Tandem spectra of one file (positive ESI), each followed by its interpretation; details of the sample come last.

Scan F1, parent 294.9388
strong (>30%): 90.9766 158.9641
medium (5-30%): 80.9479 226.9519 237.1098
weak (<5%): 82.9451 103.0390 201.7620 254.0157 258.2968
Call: Reads as inorganic or metal-containing ion. Estimated probability 0.80. tR 4.0 min.

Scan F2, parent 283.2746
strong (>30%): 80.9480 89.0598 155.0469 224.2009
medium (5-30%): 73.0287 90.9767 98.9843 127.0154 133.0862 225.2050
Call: Likely formula C17H34N2O ([M+H]+, ion C17H35N2O+). Much of the strong signal is not assigned to this ion. tR 4.5 min.

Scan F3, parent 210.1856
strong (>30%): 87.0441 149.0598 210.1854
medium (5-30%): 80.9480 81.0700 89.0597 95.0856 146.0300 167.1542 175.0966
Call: The ion is C13H24NO+. This scan alone may not settle the call. Much of the strong signal is not assigned to this ion. tR 4.9 min.

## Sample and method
Instrument: Q Exactive
Study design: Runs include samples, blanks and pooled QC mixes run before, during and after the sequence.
Title: Laboratory UC Berkeley Metabolomics
